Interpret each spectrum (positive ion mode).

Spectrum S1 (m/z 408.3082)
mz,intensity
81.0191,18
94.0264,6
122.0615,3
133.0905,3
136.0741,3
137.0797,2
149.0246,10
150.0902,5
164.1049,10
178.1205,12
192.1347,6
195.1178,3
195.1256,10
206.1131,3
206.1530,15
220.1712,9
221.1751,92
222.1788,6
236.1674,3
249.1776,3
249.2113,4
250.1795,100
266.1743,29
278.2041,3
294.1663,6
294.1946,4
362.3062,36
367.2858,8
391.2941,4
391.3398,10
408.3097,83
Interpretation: Ranked ion formulas (unconfirmed): C24H42NO4+ (score 0.40, explains 78%). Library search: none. Retention time: 201 s.

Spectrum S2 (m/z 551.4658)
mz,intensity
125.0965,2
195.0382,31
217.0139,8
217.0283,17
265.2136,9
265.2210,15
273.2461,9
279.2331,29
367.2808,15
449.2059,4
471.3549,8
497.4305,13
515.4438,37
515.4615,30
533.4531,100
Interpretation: Ion formula probably C34H63O5+. Retention time: 201 s.

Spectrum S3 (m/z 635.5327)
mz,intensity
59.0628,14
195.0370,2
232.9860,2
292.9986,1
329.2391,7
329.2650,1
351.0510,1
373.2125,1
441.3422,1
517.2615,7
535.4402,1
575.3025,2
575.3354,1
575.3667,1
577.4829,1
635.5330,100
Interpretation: Ion formula probably C38H71N2O5+. Another ion of the same compound would help confirm this. Retention time: 201 s.

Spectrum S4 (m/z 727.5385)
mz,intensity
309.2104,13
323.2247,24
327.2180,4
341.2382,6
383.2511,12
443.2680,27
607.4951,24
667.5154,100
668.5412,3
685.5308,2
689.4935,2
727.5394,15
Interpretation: Ranked ion formulas (unconfirmed): C40H76N2O7P+ (score 0.12, explains 90%). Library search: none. Retention time: 202 s.

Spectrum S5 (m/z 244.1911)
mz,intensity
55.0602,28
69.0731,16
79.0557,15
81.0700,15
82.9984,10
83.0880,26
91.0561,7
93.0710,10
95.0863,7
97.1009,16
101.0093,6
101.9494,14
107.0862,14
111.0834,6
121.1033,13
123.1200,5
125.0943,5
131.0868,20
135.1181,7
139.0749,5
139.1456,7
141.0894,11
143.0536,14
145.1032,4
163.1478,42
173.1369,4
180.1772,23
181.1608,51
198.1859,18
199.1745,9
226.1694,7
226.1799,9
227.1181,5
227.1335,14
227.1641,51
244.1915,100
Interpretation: Ion formula C13H26NO3+; adduct and structure open. A better scan would help confirm this. Retention time: 202 s.

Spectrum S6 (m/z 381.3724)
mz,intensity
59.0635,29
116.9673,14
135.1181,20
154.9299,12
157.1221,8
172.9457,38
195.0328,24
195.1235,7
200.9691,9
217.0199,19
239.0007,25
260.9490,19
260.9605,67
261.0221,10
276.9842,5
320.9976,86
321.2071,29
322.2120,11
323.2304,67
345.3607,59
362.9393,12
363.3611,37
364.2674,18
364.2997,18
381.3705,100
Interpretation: Ion formula probably C25H49O2+. A better scan would help confirm this. Retention time: 203 s.

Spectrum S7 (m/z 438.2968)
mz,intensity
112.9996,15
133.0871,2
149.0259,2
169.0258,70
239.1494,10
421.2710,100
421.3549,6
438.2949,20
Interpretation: Losses from the precursor: NH3 to 421.2710. Ranked ion formulas (unconfirmed): C21H45NO6P+ (score 0.74, explains 81%). If C21H45NO6P+: fragment formulas: 421.2710 C21H42O6P+, 169.0258 C4H10O5P+, 112.9996 CH6O4P+. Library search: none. Retention time: 204 s.

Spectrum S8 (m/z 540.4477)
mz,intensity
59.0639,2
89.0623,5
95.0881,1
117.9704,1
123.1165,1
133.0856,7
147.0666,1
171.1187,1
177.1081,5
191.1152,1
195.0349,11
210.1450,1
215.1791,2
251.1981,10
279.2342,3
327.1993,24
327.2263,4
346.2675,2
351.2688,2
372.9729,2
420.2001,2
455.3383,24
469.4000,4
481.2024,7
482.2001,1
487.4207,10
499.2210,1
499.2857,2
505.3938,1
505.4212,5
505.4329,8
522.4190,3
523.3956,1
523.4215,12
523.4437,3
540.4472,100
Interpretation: Ion formula probably C28H62NO8+. Retention time: 205 s.

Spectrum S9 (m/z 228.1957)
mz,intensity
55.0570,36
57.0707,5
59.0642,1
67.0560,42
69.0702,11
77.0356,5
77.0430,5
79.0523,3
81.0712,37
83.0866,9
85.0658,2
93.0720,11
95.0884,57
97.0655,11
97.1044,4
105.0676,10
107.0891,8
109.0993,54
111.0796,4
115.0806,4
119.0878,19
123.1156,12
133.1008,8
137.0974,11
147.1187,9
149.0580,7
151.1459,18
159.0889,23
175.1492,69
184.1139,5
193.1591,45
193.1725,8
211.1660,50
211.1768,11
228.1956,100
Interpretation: Ion formula C13H26NO2+; adduct and structure open. A better scan would help confirm this. Retention time: 205 s.

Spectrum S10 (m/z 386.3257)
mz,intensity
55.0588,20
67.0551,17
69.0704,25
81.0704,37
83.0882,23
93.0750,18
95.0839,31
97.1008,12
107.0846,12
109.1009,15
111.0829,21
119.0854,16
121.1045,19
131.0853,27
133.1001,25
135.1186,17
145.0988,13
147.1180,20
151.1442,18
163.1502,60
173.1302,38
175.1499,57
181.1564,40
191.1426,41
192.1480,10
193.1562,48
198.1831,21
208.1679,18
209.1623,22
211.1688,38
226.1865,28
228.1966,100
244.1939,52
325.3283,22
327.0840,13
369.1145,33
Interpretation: Fragments with one fitting formula: 147.1180 C11H15+, 131.0853 C10H11+, 119.0854 C9H11+, 109.1009 C8H13+, 97.1008 C7H13+, 81.0704 C6H9+, 69.0704 C5H9+, 67.0551 C5H7+. Formula: undetermined. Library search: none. Retention time: 205 s.

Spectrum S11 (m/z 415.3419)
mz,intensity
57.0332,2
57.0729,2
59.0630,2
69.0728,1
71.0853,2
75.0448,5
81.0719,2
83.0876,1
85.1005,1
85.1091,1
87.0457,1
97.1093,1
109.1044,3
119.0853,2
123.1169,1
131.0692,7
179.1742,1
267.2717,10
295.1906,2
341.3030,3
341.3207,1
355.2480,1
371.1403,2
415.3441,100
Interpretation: Ion formula probably C24H47O5+. A better scan would help confirm this. Retention time: 206 s.

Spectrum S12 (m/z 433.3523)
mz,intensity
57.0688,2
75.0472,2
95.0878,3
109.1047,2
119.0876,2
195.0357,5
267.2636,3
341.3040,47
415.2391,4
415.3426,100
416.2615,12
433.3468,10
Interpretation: Tentatively 3-(2,3-Dihydroxypropoxy)-2-hydroxypropyl stearate, CCCCCCCCCCCCCCCCCC(=O)OCC(O)COCC(O)CO or a related isomer (C24H48O6, [M+H]+). Class: Glycerolipids. Retention time: 206 s.
Candidates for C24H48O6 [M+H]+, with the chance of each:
  3-(2,3-Dihydroxypropoxy)-2-hydroxypropyl stearate, CCCCCCCCCCCCCCCCCC(=O)OCC(O)COCC(O)CO, p=63%
  CCCCCCCCCCCCCCCCCC(=O)OC(CO)COCC(O)CO, p=9%
  [2-(2,3-dihydroxypropoxy)-3-hydroxypropyl] octadecanoate, CCCCCCCCCCCCCCCCCC(=O)OCC(CO)OCC(O)CO, p=4%
  CC(C)CCCCCCCCCCCCCCC(=O)OCC(O)COCC(O)CO, p=3%
  something else, p=21%
Peaks:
  341.3040: C21H41O3+ (loss of C3H8O3)
  415.3426: C24H47O5+ (loss of H2O)

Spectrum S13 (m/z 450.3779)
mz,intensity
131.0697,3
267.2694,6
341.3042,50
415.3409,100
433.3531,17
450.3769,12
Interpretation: Tentatively 3-(2,3-Dihydroxypropoxy)-2-hydroxypropyl stearate, CCCCCCCCCCCCCCCCCC(=O)OCC(O)COCC(O)CO or a related isomer (C24H48O6, [M+NH4]+). Class: Glycerolipids. Retention time: 206 s.
Candidates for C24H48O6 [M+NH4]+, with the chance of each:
  3-(2,3-Dihydroxypropoxy)-2-hydroxypropyl stearate, CCCCCCCCCCCCCCCCCC(=O)OCC(O)COCC(O)CO, p=65%
  CC(C)CCCCCCCCCCCCCCC(=O)OCC(O)COCC(O)CO, p=9%
  CCCCCCCCCCCCCCCCCC(=O)OC(CO)COCC(O)CO, p=4%
  [2-(2,3-dihydroxypropoxy)-3-hydroxypropyl] octadecanoate, CCCCCCCCCCCCCCCCCC(=O)OCC(CO)OCC(O)CO, p=4%
  something else, p=18%
Peaks:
  341.3042: C21H41O3+
  415.3409: C24H47O5+ (loss of H2O + NH3)
  433.3531: C24H49O6+ (loss of NH3)
  450.3769: C24H52NO6+ precursor

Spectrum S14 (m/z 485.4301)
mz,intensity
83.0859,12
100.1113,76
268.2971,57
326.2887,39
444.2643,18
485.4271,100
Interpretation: Fragments with one fitting formula: 100.1113 C6H14N+, 83.0859 C6H11+. Formula: undetermined. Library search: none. Retention time: 206 s.

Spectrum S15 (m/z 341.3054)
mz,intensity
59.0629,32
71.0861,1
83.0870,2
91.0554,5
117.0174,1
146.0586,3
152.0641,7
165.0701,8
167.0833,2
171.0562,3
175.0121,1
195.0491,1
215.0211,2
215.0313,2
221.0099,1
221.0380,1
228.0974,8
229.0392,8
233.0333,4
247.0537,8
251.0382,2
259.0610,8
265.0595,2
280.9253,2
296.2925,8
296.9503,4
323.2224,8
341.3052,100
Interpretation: Ion formula probably C21H41O3+. Another ion of the same compound would help confirm this. Retention time: 209 s.

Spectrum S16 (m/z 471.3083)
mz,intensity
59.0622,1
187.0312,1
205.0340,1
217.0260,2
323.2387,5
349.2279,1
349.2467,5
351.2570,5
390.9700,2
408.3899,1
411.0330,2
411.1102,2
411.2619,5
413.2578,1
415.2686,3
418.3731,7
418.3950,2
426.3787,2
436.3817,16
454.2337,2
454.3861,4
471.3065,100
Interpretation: Ion formula probably C24H48KO6+. Another ion of the same compound would help confirm this. Retention time: 210 s.

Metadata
Sample origin: Homo sapiens
Study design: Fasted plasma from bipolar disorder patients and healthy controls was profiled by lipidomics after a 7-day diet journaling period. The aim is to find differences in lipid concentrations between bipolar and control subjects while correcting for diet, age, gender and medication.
Clinical group: healthy control
Method: positive mode QTOF
Material: fasted plasma
Title: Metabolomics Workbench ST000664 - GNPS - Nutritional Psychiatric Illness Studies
